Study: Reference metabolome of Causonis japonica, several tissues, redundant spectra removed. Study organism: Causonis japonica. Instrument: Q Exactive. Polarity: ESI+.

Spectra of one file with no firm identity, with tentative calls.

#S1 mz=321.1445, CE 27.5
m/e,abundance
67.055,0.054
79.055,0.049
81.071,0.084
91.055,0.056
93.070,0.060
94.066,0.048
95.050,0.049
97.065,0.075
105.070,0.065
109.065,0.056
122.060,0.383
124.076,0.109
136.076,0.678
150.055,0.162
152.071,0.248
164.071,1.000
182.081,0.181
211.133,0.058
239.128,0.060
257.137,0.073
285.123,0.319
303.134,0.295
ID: C16H21N2O5+; most likely C16H20N2O5 as [M+H]+. No structure assigned.
Fragment ions: 67.055: C5H7+ | 79.055: C6H7+ | 81.071: C6H9+ | 91.055: C7H7+ | 93.070: C7H9+ | 94.066: C6H8N+ | 95.050: C6H7O+ | 97.065: C6H9O+ | 105.070: C8H9+ | 109.065: C7H9O+ | 122.060: C7H8NO+ | 124.076: C7H10NO+ | 136.076: C8H10NO+ | 150.055: C8H8NO2+ | 152.071: C8H10NO2+ | 164.071: C9H10NO2+ | 182.081: C9H12NO3+ | 211.133: C12H19O3+ | 239.128: C13H19O4+ | 285.123: C16H17N2O3+ | 303.134: C16H19N2O4+
Possible structures for C16H20N2O5 [M+H]+ (probability): Cc1ncc(CO)c(Cc2nc(C)c(O)c(CO)c2CO)c1O 6% | CC1=C(O)C(=CO)C(CO)=CN1Cc1cnc(C)c(O)c1CO 4% | other 90%

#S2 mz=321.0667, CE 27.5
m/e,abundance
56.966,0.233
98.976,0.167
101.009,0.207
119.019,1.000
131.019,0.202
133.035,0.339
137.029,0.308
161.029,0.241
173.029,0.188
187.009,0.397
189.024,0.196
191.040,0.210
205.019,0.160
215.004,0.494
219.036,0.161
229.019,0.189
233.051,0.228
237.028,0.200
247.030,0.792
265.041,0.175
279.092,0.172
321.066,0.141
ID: Precursor loses C5H8O4 to 189.024. No confident formula. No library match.

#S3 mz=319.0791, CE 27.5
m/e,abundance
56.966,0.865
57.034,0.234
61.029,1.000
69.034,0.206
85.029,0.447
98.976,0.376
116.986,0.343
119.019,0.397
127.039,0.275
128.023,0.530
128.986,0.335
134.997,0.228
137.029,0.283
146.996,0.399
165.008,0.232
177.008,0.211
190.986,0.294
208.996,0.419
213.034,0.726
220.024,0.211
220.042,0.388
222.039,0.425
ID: By mass alone: 127.039 C6H7O3+, 85.029 C4H5O2+, 69.034 C4H5O+, 57.034 C3H5O+. No confident formula. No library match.

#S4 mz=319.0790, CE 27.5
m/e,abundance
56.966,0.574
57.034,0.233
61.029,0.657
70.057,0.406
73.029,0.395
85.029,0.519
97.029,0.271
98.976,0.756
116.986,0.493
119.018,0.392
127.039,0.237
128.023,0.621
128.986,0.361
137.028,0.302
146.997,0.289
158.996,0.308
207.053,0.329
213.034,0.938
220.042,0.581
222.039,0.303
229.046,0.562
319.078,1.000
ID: By mass alone: 97.029 C5H5O2+, 85.029 C4H5O2+, 57.034 C3H5O+. No confident formula. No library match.

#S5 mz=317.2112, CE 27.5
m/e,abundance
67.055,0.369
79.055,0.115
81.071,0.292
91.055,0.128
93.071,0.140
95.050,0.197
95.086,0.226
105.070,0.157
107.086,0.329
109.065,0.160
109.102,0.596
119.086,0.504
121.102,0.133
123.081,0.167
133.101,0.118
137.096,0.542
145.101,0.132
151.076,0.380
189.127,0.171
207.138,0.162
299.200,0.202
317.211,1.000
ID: C20H29O3+; most likely C20H28O3 as [M+H]+. No structure assigned.
Fragment ions: 67.055: C5H7+ | 79.055: C6H7+ | 81.071: C6H9+ | 91.055: C7H7+ | 93.071: C7H9+ | 95.050: C6H7O+ | 95.086: C7H11+ | 105.070: C8H9+ | 107.086: C8H11+ | 109.065: C7H9O+ | 109.102: C8H13+ | 119.086: C9H11+ | 121.102: C9H13+ | 123.081: C8H11O+ | 133.101: C10H13+ | 137.096: C9H13O+ | 145.101: C11H13+ | 151.076: C9H11O2+ | 189.127: C13H17O+ | 207.138: C13H19O2+ | 299.200: C20H27O2+ | 317.211: C20H29O3+ (precursor)
Possible structures for C20H28O3 [M+H]+ (probability): hydroxyretinoate, CC(C=CC1=C(C)C(O)CCC1(C)C)=CC=CC(C)=CC(=O)O 18% | CC(C=CC1=C(C)C(=O)C(O)CC1(C)C)=CC=CC(C)=CCO 7% | CC(C=CC=C(C)C=CC(=O)C1(C)CC(O)CC1(C)C)=CC=O 5% | CC(C=CC=C(C)C=CC12OC1(C)CC(O)CC2(C)C)=CC=O (in silico) 3% | other 67%

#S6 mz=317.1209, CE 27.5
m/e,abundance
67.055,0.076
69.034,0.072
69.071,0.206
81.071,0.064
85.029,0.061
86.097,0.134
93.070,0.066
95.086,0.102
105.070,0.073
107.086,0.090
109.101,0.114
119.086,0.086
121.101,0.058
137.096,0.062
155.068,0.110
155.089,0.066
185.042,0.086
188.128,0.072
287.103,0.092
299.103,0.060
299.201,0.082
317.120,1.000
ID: Precursor loses C6H10O5 to 155.068. By mass alone: 137.096 C9H13O+, 121.101 C9H13+, 119.086 C9H11+, 109.101 C8H13+, 107.086 C8H11+, 105.070 C8H9+, 95.086 C7H11+, 93.070 C7H9+, 86.097 C5H12N+, 85.029 C4H5O2+, 81.071 C6H9+, 69.071 C5H9+, 69.034 C4H5O+, 67.055 C5H7+. No confident formula. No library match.

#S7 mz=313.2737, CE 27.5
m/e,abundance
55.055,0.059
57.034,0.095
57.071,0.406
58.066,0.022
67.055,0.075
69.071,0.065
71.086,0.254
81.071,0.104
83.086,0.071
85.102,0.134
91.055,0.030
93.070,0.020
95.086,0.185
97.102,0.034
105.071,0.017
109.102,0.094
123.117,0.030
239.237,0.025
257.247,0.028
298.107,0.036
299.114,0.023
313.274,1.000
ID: Probably MG 16:0, C19H38O4, as [M+H-H2O]+.
Fragment ions: 55.055: C4H7+ | 57.034: C3H5O+ | 57.071: C4H9+ | 67.055: C5H7+ | 69.071: C5H9+ | 71.086: C5H11+ | 81.071: C6H9+ | 83.086: C6H11+ | 85.102: C6H13+ | 91.055: C7H7+ | 93.070: C7H9+ | 95.086: C7H11+ | 97.102: C7H13+ | 105.071: C8H9+ | 109.102: C8H13+ | 123.117: C9H15+ | 239.237: C16H31O+ | 257.247: C16H33O2+ | 313.274: C19H37O3+ (precursor)

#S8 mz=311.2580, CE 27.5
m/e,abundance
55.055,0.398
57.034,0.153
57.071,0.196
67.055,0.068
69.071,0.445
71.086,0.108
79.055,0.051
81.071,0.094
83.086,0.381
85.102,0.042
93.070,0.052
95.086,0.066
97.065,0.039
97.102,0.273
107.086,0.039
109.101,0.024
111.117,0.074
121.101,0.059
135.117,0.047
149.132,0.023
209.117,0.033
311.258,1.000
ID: A weak lead: MG 16:1, C19H36O4, [M+H-H2O]+.
Fragment ions: 55.055: C4H7+ | 57.034: C3H5O+ | 57.071: C4H9+ | 67.055: C5H7+ | 69.071: C5H9+ | 71.086: C5H11+ | 79.055: C6H7+ | 81.071: C6H9+ | 83.086: C6H11+ | 85.102: C6H13+ | 93.070: C7H9+ | 95.086: C7H11+ | 97.065: C6H9O+ | 97.102: C7H13+ | 107.086: C8H11+ | 109.101: C8H13+ | 111.117: C8H15+ | 121.101: C9H13+ | 135.117: C10H15+ | 149.132: C11H17+ | 311.258: C19H35O3+ (precursor)

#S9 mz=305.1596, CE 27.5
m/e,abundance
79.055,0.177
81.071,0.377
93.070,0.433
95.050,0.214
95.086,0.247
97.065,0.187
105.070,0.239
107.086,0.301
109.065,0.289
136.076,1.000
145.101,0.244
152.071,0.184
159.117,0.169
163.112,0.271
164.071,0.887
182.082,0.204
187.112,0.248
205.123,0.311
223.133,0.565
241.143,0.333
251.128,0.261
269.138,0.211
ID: Precursor loses 2 H2O to 269.138, 3 H2O to 251.128, CH2O2 + H2O to 241.143. By mass alone: 136.076 C8H10NO+, 109.065 C7H9O+, 107.086 C8H11+, 105.070 C8H9+, 97.065 C6H9O+, 95.086 C7H11+, 95.050 C6H7O+, 93.070 C7H9+, 81.071 C6H9+, 79.055 C6H7+. No confident formula. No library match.

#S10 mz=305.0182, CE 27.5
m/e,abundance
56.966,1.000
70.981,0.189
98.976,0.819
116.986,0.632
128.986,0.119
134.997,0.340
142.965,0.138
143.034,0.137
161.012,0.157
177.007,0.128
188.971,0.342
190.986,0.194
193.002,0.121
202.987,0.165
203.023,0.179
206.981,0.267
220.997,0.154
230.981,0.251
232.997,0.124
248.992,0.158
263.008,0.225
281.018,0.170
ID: Reads as calcium adduct ion (CaC9H13O9+).

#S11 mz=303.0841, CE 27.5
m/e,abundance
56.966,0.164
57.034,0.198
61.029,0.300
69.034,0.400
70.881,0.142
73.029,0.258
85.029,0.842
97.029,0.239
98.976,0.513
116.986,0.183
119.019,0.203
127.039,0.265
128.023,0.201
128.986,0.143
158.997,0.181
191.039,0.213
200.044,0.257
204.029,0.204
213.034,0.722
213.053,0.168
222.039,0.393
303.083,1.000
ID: By mass alone: 127.039 C6H7O3+, 97.029 C5H5O2+, 85.029 C4H5O2+, 73.029 C3H5O2+, 69.034 C4H5O+. No confident formula. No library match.

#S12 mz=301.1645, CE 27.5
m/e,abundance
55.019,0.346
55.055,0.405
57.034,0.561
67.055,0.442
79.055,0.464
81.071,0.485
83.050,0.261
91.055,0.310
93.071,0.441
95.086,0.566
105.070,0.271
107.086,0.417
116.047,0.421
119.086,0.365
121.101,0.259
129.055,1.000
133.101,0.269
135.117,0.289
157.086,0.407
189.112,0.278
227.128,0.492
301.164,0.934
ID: C15H25O6+; most likely C15H24O6 as [M+H]+. No structure assigned.
Fragment ions: 55.019: C3H3O+ | 55.055: C4H7+ | 57.034: C3H5O+ | 67.055: C5H7+ | 79.055: C6H7+ | 81.071: C6H9+ | 83.050: C5H7O+ | 91.055: C7H7+ | 93.071: C7H9+ | 95.086: C7H11+ | 105.070: C8H9+ | 107.086: C8H11+ | 119.086: C9H11+ | 121.101: C9H13+ | 129.055: C6H9O3+ | 133.101: C10H13+ | 135.117: C10H15+ | 157.086: C8H13O3+ | 189.112: C9H17O4+ | 227.128: C12H19O4+ | 301.164: C15H25O6+ (precursor)
Possible structures for C15H24O6 [M+H]+ (probability): bis(oxiran-2-ylmethyl) nonanedioate, O=C(CCCCCCCC(=O)OCC1CO1)OCC1CO1 49% | 2-[[2,3-bis(oxiran-2-ylmethoxy)cyclohexyl]oxymethyl]oxirane, C1CC(OCC2CO2)C(OCC2CO2)C(OCC2CO2)C1 5% | other 46%

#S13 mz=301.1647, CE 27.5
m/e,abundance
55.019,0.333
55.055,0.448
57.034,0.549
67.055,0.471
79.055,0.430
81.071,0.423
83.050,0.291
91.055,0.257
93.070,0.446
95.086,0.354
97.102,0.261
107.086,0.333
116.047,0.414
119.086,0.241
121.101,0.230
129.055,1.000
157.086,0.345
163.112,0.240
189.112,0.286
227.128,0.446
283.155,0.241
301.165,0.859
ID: C15H25O6+; most likely C15H24O6 as [M+H]+. No structure assigned.
Fragment ions: 55.019: C3H3O+ | 55.055: C4H7+ | 57.034: C3H5O+ | 67.055: C5H7+ | 79.055: C6H7+ | 81.071: C6H9+ | 83.050: C5H7O+ | 91.055: C7H7+ | 93.070: C7H9+ | 95.086: C7H11+ | 97.102: C7H13+ | 107.086: C8H11+ | 119.086: C9H11+ | 121.101: C9H13+ | 129.055: C6H9O3+ | 157.086: C8H13O3+ | 163.112: C11H15O+ | 189.112: C9H17O4+ | 227.128: C12H19O4+ | 283.155: C15H23O5+ | 301.165: C15H25O6+ (precursor)
Possible structures for C15H24O6 [M+H]+ (probability): bis(oxiran-2-ylmethyl) nonanedioate, O=C(CCCCCCCC(=O)OCC1CO1)OCC1CO1 49% | 2-[[2,3-bis(oxiran-2-ylmethoxy)cyclohexyl]oxymethyl]oxirane, C1CC(OCC2CO2)C(OCC2CO2)C(OCC2CO2)C1 5% | other 46%

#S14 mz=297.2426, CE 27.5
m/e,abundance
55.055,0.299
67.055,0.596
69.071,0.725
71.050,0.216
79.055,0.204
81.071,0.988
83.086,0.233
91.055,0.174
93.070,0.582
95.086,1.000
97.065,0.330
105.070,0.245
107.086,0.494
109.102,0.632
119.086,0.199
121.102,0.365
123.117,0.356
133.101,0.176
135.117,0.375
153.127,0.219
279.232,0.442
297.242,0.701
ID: A weak lead: FA 18:1;O2, C18H34O4, [M+H-H2O]+.
Fragment ions: 55.055: C4H7+ | 67.055: C5H7+ | 69.071: C5H9+ | 71.050: C4H7O+ | 79.055: C6H7+ | 81.071: C6H9+ | 83.086: C6H11+ | 91.055: C7H7+ | 93.070: C7H9+ | 95.086: C7H11+ | 97.065: C6H9O+ | 105.070: C8H9+ | 107.086: C8H11+ | 109.102: C8H13+ | 119.086: C9H11+ | 121.102: C9H13+ | 123.117: C9H15+ | 133.101: C10H13+ | 135.117: C10H15+ | 153.127: C10H17O+ | 279.232: C18H31O2+ | 297.242: C18H33O3+ (precursor)

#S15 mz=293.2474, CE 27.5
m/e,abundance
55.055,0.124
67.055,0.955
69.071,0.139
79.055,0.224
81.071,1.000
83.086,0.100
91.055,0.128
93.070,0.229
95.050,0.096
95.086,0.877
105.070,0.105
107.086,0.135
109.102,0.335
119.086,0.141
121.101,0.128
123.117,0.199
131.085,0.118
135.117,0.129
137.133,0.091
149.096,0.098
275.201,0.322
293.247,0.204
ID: A weak lead: FA 18:3 methyl ester, C19H32O2, [M+H]+.
Fragment ions: 55.055: C4H7+ | 67.055: C5H7+ | 69.071: C5H9+ | 79.055: C6H7+ | 81.071: C6H9+ | 83.086: C6H11+ | 91.055: C7H7+ | 93.070: C7H9+ | 95.050: C6H7O+ | 95.086: C7H11+ | 105.070: C8H9+ | 107.086: C8H11+ | 109.102: C8H13+ | 119.086: C9H11+ | 121.101: C9H13+ | 123.117: C9H15+ | 131.085: C10H11+ | 135.117: C10H15+ | 137.133: C10H17+ | 149.096: C10H13O+ | 293.247: C19H33O2+ (precursor)

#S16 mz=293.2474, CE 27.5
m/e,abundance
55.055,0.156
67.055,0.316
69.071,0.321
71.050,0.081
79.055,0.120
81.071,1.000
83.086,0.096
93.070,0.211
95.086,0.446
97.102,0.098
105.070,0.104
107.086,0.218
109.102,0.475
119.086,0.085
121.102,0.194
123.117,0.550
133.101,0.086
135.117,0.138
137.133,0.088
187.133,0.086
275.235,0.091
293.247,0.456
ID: A weak lead: FA 18:3 methyl ester, C19H32O2, [M+H]+.
Fragment ions: 55.055: C4H7+ | 67.055: C5H7+ | 69.071: C5H9+ | 71.050: C4H7O+ | 79.055: C6H7+ | 81.071: C6H9+ | 83.086: C6H11+ | 93.070: C7H9+ | 95.086: C7H11+ | 97.102: C7H13+ | 105.070: C8H9+ | 107.086: C8H11+ | 109.102: C8H13+ | 119.086: C9H11+ | 121.102: C9H13+ | 123.117: C9H15+ | 133.101: C10H13+ | 135.117: C10H15+ | 137.133: C10H17+ | 293.247: C19H33O2+ (precursor)

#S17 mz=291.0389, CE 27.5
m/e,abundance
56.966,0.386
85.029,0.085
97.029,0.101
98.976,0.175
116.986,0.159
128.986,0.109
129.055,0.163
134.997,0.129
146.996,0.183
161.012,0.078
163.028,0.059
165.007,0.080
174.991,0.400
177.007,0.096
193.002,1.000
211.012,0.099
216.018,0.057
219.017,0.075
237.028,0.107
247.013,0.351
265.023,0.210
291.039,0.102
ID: Precursor loses C6H10O5 to 128.986. By mass alone: 129.055 C6H9O3+, 97.029 C5H5O2+, 85.029 C4H5O2+. No confident formula. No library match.

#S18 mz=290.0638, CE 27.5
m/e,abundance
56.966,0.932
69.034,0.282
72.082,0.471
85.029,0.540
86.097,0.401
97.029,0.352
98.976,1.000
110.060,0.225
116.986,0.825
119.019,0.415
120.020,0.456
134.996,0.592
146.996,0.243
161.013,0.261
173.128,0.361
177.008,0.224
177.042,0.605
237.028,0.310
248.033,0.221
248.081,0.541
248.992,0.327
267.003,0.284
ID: By mass alone: 110.060 C6H8NO+, 97.029 C5H5O2+, 86.097 C5H12N+, 85.029 C4H5O2+, 72.082 C4H10N+. No confident formula. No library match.

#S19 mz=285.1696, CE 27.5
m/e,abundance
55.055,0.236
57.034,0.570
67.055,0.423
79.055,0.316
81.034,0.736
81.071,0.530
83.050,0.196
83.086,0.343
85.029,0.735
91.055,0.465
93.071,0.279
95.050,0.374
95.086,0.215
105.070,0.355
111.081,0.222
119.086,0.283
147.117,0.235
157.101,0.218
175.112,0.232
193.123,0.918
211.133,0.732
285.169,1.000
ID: C15H25O5+; most likely C15H24O5 as [M+H]+. No structure assigned. Class: Fatty Acyls.
Fragment ions: 55.055: C4H7+ | 57.034: C3H5O+ | 67.055: C5H7+ | 79.055: C6H7+ | 81.034: C5H5O+ | 81.071: C6H9+ | 83.050: C5H7O+ | 83.086: C6H11+ | 85.029: C4H5O2+ | 91.055: C7H7+ | 93.071: C7H9+ | 95.050: C6H7O+ | 95.086: C7H11+ | 105.070: C8H9+ | 111.081: C7H11O+ | 119.086: C9H11+ | 147.117: C11H15+ | 157.101: C12H13+ | 175.112: C12H15O+ | 193.123: C12H17O2+ | 211.133: C12H19O3+ | 285.169: C15H25O5+ (precursor)
Possible structures for C15H24O5 [M+H]+ (probability): O=C(CCCCCCCc1ccco1)OCC(O)CO (in silico) 11% | CCC=CCC1C(=O)CCC1CC(=O)OCC(O)CO 10% | other 79%

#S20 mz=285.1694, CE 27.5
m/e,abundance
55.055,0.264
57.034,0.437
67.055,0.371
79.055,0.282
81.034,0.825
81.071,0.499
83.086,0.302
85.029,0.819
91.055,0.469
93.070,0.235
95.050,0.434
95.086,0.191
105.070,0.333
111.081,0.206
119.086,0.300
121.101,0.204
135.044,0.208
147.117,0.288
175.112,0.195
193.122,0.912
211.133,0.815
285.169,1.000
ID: C15H25O5+; most likely C15H24O5 as [M+H]+. No structure assigned.
Fragment ions: 55.055: C4H7+ | 57.034: C3H5O+ | 67.055: C5H7+ | 79.055: C6H7+ | 81.034: C5H5O+ | 81.071: C6H9+ | 83.086: C6H11+ | 85.029: C4H5O2+ | 91.055: C7H7+ | 93.070: C7H9+ | 95.050: C6H7O+ | 95.086: C7H11+ | 105.070: C8H9+ | 111.081: C7H11O+ | 119.086: C9H11+ | 121.101: C9H13+ | 135.044: C8H7O2+ | 147.117: C11H15+ | 175.112: C12H15O+ | 193.122: C12H17O2+ | 211.133: C12H19O3+ | 285.169: C15H25O5+ (precursor)
Possible structures for C15H24O5 [M+H]+ (probability): O=C(CCCCCCCc1ccco1)OCC(O)CO (in silico) 11% | CCC=CCC1C(=O)CCC1CC(=O)OCC(O)CO 10% | other 79%

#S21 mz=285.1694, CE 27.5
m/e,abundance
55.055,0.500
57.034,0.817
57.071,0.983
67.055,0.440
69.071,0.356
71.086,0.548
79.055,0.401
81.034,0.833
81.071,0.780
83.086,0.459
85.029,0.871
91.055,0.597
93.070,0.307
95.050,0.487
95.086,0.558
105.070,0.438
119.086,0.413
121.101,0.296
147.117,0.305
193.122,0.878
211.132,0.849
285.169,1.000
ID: C15H25O5+; most likely C15H24O5 as [M+H]+. No structure assigned.
Fragment ions: 55.055: C4H7+ | 57.034: C3H5O+ | 57.071: C4H9+ | 67.055: C5H7+ | 69.071: C5H9+ | 71.086: C5H11+ | 79.055: C6H7+ | 81.034: C5H5O+ | 81.071: C6H9+ | 83.086: C6H11+ | 85.029: C4H5O2+ | 91.055: C7H7+ | 93.070: C7H9+ | 95.050: C6H7O+ | 95.086: C7H11+ | 105.070: C8H9+ | 119.086: C9H11+ | 121.101: C9H13+ | 147.117: C11H15+ | 193.122: C12H17O2+ | 285.169: C15H25O5+ (precursor)
Possible structures for C15H24O5 [M+H]+ (probability): O=C(CCCCCCCc1ccco1)OCC(O)CO (in silico) 11% | CCC=CCC1C(=O)CCC1CC(=O)OCC(O)CO 10% | other 79%

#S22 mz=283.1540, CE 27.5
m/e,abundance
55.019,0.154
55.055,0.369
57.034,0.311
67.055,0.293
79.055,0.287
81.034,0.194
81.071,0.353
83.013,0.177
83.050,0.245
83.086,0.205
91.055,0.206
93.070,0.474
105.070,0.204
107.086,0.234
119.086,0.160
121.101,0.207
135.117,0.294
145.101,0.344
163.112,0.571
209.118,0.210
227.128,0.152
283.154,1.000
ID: C15H23O5+; most likely C15H22O5 as [M+H]+. No structure assigned.
Fragment ions: 55.019: C3H3O+ | 55.055: C4H7+ | 57.034: C3H5O+ | 67.055: C5H7+ | 79.055: C6H7+ | 81.034: C5H5O+ | 81.071: C6H9+ | 83.013: C4H3O2+ | 83.050: C5H7O+ | 83.086: C6H11+ | 91.055: C7H7+ | 93.070: C7H9+ | 105.070: C8H9+ | 107.086: C8H11+ | 119.086: C9H11+ | 121.101: C9H13+ | 135.117: C10H15+ | 145.101: C11H13+ | 163.112: C11H15O+ | 209.118: C12H17O3+ | 227.128: C12H19O4+ | 283.154: C15H23O5+ (precursor)
